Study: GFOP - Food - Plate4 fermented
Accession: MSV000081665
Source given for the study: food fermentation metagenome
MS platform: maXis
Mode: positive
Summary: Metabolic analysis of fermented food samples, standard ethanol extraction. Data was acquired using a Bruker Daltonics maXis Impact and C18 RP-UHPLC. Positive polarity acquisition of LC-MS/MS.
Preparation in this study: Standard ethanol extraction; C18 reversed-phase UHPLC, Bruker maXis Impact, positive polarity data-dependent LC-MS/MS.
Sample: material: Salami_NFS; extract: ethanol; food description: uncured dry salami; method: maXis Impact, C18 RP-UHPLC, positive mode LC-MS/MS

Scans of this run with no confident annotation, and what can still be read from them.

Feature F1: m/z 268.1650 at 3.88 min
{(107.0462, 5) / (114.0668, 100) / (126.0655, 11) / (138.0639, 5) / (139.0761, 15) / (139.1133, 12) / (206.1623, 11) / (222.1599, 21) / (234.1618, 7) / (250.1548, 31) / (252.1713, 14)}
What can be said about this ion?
Precursor loses H2O to 250.1548, CH2O2 to 222.1599. Small ions: 139.0761 C8H11O2+, 114.0668 C4H8N3O+.

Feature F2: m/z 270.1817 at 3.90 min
{(114.0671, 100) [C4H8N3O+] / (115.0693, 5) / (122.0698, 7) / (139.1148, 11) / (180.1275, 4) / (206.1667, 6) [C12H20N3+] / (211.0980, 6) / (252.1766, 11)}
What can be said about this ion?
Likely formula C13H23N3O3 ([M+H]+, ion C13H24N3O3+).

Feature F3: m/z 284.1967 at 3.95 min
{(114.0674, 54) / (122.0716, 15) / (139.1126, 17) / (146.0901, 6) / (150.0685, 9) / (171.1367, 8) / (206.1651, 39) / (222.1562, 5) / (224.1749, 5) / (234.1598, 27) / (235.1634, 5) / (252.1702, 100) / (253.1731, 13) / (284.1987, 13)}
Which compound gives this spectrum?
Likely formula C14H25N3O3 ([M+H]+, ion C14H26N3O3+).

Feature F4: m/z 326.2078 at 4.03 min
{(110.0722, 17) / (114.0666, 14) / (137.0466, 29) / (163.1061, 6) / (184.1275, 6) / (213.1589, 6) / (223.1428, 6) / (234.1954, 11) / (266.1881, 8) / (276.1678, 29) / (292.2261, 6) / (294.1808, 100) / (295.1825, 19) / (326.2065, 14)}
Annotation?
Small ions: 114.0666 C4H8N3O+.

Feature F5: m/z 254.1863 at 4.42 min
{(71.0504, 4) / (109.1026, 6) / (112.1132, 7) [C7H14N+] / (114.0676, 19) / (124.0876, 5) [C6H10N3+] / (151.1236, 70) [C9H15N2+] / (152.1264, 10) / (165.1414, 4) / (194.1649, 22) [C11H20N3+] / (196.1448, 6) [C10H18N3O+] / (222.1601, 100) [C12H20N3O+] / (223.1633, 12) / (236.1739, 8) / (254.1838, 8)}
What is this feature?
Likely formula C13H23N3O2 ([M+H]+, ion C13H24N3O2+).

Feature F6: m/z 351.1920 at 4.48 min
{(86.0984, 12) / (120.0816, 100) [C8H10N+] / (121.0831, 9) / (177.1297, 6) / (192.1006, 41)}
Which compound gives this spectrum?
Likely formula C18H26N2O5 ([M+H]+, ion C18H27N2O5+).
Chance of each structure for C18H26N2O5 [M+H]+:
CCOC(=O)NC(Cc1ccccc1)C(=O)NC(CC(C)C)C(=O)O: 0.07
CC(C)CC(NC(=O)C(Cc1ccccc1)NC(=O)C(C)O)C(=O)O (in silico): 0.06
not listed: 0.87

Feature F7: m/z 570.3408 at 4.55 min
{(104.1091, 18) / (184.0737, 100) [C5H15NO4P+] / (185.0786, 6) / (258.1097, 4) / (412.2127, 13) / (452.2421, 7) [C20H39NO8P+] / (534.3228, 12) [C26H49NO8P+] / (552.3267, 10) / (553.3324, 6) / (570.3374, 17) [C26H53NO10P+ (precursor)]}
Which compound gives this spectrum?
A weak lead: LPC 18:1;O3, C26H52NO10P, [M+H]+.

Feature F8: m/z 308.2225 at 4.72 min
{(114.0664, 4) / (122.0599, 10) [C7H8NO+] / (123.0675, 6) / (136.0779, 7) / (179.1295, 11) / (262.2150, 11) / (290.2128, 77) [C18H28NO2+] / (291.2120, 9) / (308.2234, 100) [C18H30NO3+ (precursor)]}
Identity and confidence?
Likely formula C18H29NO3 ([M+H]+, ion C18H30NO3+). A better scan would help confirm this.
Chance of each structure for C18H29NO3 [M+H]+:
1-hydroxy-12-(5-hydroxy-6-methylpyridin-2-yl)dodecan-6-one, Cc1nc(CCCCCCC(=O)CCCCCO)ccc1O: 0.05
12-(4-hydroxyanilino)dodecanoic acid, O=C(O)CCCCCCCCCCCNc1ccc(O)cc1: 0.03
O=C(O)CC1(CN2CC3(CCCCC3)CC2=O)CCCCC1: 0.03
not listed: 0.89

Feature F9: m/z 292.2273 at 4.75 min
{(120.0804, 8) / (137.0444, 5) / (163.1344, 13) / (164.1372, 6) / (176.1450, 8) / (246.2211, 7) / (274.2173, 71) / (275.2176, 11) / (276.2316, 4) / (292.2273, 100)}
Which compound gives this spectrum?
Candidate ion formulas, none certain: C18H30NO2+, score 0.59. The first would be C18H29NO2 as [M+H]+. If C18H30NO2+: main product ions: 274.2173 C18H28NO+, 176.1450 C12H18N+, 120.0804 C8H10N+. Precursor loses H2O to 274.2173.

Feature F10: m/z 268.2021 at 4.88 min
{(71.0489, 4) / (114.0674, 13) [C4H8N3O+] / (124.0865, 4) [C6H10N3+] / (126.0691, 3) / (126.1296, 3) / (165.1387, 55) [C10H17N2+] / (208.1815, 14) [C12H22N3+] / (236.1759, 100) [C13H22N3O+] / (237.1780, 10) / (268.2008, 4) [C14H26N3O2+ (precursor)]}
Which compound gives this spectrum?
Likely formula C14H25N3O2 ([M+H]+, ion C14H26N3O2+).

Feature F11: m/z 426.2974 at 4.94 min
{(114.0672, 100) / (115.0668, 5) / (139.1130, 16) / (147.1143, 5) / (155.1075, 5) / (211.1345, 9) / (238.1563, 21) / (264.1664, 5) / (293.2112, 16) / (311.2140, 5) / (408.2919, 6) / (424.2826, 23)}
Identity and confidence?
Candidate ion formulas, none certain: C22H40N3O5+, score 0.10. Small ions: 155.1075 C9H15O2+.

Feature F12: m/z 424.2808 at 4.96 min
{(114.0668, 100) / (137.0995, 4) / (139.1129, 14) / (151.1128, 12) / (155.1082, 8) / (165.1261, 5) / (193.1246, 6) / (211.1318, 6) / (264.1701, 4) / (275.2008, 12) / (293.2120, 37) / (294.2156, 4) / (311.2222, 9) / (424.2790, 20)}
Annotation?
Candidate ion formulas, none certain: C22H38N3O5+, score 0.44. Small ions: 151.1128 C10H15O+, 139.1129 C9H15O+, 114.0668 C4H8N3O+.

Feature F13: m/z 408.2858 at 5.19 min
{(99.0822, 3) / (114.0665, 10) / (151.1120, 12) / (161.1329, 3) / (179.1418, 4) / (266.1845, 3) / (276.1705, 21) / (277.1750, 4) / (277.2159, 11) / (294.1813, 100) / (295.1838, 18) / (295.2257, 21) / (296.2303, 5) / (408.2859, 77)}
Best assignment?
Candidate ion formulas, none certain: C22H38N3O4+, score 0.89. The first would be C22H37N3O4 as [M+H]+. If C22H38N3O4+: fragment formulas: 294.1813 C15H24N3O3+, 276.1705 C15H22N3O2+, 151.1120 C10H15O+, 114.0665 C4H8N3O+.

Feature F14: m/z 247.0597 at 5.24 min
{(189.0175, 9) / (217.0130, 100) / (218.0177, 10) / (232.0384, 14) [C12H8O5+•] / (235.0247, 6) / (247.0559, 5)}
Best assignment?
Likely Isopimpinellin, COc1c2ccoc2c(OC)c2oc(=O)ccc12 (C13H10O5, [M+H]+). Likely class: Coumarins and derivatives.
Chance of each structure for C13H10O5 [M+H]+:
Isopimpinellin, COc1c2ccoc2c(OC)c2oc(=O)ccc12: 0.81
4,9-dimethoxyfuro[2,3-g]chromen-6-one, COc1c2ccc(=O)oc2c(OC)c2ccoc12: 0.03
not listed: 0.16

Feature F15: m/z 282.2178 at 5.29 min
{(114.0676, 6) / (124.0889, 3) / (126.0657, 3) / (140.1435, 4) / (179.1544, 47) [C11H19N2+] / (180.1582, 6) / (222.1983, 21) / (224.1775, 4) / (250.1916, 100) [C14H24N3O+] / (251.1931, 15) / (282.2160, 7) [C15H28N3O2+ (precursor)]}
What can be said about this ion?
Likely formula C15H27N3O2 ([M+H]+, ion C15H28N3O2+).

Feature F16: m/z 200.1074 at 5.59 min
{(80.0516, 3) / (91.0558, 5) / (106.0656, 15) [C7H8N+] / (107.0755, 16) / (108.0442, 13) [C6H6NO+] / (109.0527, 100) [C6H7NO+•] / (110.0558, 6) / (185.0845, 4) / (198.0907, 6) / (200.1084, 29) [C13H14NO+ (precursor)]}
What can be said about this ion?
[M+H]+ of C13H13NO; a weak lead is 3-(4-methylanilino)phenol, Cc1ccc(Nc2cccc(O)c2)cc1 or something close to it. Likely class: Benzene and substituted derivatives.

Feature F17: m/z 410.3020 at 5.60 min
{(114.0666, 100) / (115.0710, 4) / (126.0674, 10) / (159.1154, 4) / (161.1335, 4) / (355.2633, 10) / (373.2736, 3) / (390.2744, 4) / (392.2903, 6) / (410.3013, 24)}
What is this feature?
Candidate ion formulas, none certain: C22H40N3O4+, score 0.85. The first would be C22H39N3O4 as [M+H]+. If C22H40N3O4+: main product ions: 126.0674 C5H8N3O+, 114.0666 C4H8N3O+.

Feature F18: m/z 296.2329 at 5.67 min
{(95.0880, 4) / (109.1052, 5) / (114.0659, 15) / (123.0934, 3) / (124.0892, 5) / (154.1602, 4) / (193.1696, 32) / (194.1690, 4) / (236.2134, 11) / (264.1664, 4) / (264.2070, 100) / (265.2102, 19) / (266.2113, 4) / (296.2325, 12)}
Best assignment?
Precursor loses CH4O to 264.2070, C2H4O2 to 236.2134.

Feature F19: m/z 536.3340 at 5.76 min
{(104.1075, 18) [C5H14NO+] / (125.0002, 3) / (184.0738, 100) [C5H15NO4P+] / (185.0757, 7) / (500.3105, 3) / (518.3225, 30) / (519.3282, 10)}
Which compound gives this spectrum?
Likely formula C26H50NO8P ([M+H]+, ion C26H51NO8P+). Likely class: Glycerophospholipids.

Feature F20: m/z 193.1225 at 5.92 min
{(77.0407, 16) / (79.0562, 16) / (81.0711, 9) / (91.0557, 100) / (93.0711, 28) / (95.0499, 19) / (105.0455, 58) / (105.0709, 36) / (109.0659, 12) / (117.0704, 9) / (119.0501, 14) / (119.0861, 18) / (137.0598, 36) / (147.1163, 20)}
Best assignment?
Ion formula probably C12H17O2+. This spectrum alone may not be enough to confirm it. Much of the strong signal is not assigned to this ion.

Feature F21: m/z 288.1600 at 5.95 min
{(135.0156, 3) / (135.0444, 100) [C8H7O2+] / (136.0482, 7) / (138.0931, 27) / (139.0963, 3) / (153.1129, 4) / (161.0595, 3) / (201.0524, 3) / (288.1596, 36) [C17H22NO3+ (precursor)]}
Best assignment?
The ion is C17H22NO3+. Likely class: Benzodioxoles. A better scan would help confirm this.

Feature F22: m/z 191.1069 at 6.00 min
{(91.0555, 27) [C7H7+ benzyl/tropylium] / (103.0551, 20) [C8H7+] / (105.0454, 15) / (105.0705, 18) [C8H9+] / (107.0491, 11) [C7H7O+] / (115.0542, 14) [C9H7+] / (116.0619, 9) / (117.0704, 38) [C9H9+] / (128.0633, 12) [C10H8+•] / (129.0695, 11) [C10H9+] / (130.0774, 18) [C10H10+•] / (131.0490, 22) [C9H7O+] / (135.0447, 100) [C8H7O2+ from *C1OC(=O)c2ccccc21] / (145.1018, 65) [C11H13+]}
Annotation?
Likely Butylphthalide, CCCCC1OC(=O)c2ccccc21 (C12H14O2, [M+H]+).
Chance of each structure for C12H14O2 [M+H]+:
Butylphthalide, CCCCC1OC(=O)c2ccccc21: 0.84
not listed: 0.16

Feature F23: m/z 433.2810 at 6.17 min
{(137.0460, 100) [C5H5N4O+] / (138.0477, 7) / (141.1267, 8) / (145.0992, 4) / (153.0486, 4) / (163.1115, 10) [C11H15O+] / (191.1049, 6) / (209.1177, 11) [C12H17O3+] / (433.2757, 8)}
What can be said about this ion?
Ion formula probably C23H37N4O4+.

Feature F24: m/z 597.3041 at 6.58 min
{(98.9845, 5) [H4O4P+] / (155.0097, 15) / (173.0211, 7) [C3H10O6P+] / (245.2262, 5) / (261.0385, 4) / (263.2361, 9) / (335.0748, 4) [C9H20O11P+] / (337.2738, 100) [C21H37O3+] / (338.2776, 19)}
Which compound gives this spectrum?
A weak lead: LPI 18:2, C27H49O12P, [M+H]+.

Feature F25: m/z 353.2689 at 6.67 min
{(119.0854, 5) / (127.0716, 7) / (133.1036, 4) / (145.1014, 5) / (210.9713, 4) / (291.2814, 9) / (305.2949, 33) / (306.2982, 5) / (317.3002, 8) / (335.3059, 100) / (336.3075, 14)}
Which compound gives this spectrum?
The ion is C21H37O4+. A better scan would help confirm this. Much of the strong signal is not assigned to this ion.

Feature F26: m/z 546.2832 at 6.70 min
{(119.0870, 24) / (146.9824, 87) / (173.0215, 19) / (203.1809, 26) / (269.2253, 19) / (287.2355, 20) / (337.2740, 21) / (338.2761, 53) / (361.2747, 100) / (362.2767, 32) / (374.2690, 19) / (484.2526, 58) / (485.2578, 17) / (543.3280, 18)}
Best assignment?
No confident match or formula.

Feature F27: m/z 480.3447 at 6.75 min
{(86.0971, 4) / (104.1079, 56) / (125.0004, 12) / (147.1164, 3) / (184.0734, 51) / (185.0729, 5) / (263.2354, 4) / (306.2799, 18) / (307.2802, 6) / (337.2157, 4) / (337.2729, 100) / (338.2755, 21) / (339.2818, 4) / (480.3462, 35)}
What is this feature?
The ion is C24H51NO6P+.

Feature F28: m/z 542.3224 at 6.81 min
{(86.0980, 6) / (104.1080, 45) [C5H14NO+] / (125.0007, 5) / (146.9819, 17) [C2H5NaO4P+] / (184.0734, 89) / (185.0766, 5) / (337.2733, 12) [C19H38NaO3+] / (473.1987, 3) / (483.2481, 100) [C23H41NaO7P+] / (484.2523, 29) / (485.2546, 5) / (502.3305, 4) / (526.3274, 5) / (542.3215, 18) [C26H50NNaO7P+ (precursor)]}
Identity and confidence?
Probably LPC 18:2, C26H50NO7P, as [M+Na]+.

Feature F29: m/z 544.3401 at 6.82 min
{(86.0982, 4) / (104.1080, 26) [C5H14NO+] / (125.0002, 6) [C2H6O4P+] / (146.9818, 5) / (184.0736, 100) [C5H15NO4P+] / (185.0773, 7) / (337.2757, 3) / (483.2488, 28) / (484.2523, 6) / (526.3292, 5) [C28H49NO6P+] / (542.3220, 4) / (544.3402, 24) [C28H51NO7P+ (precursor)]}
Which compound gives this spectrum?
Probably LPC 20:4, C28H50NO7P, as [M+H]+.
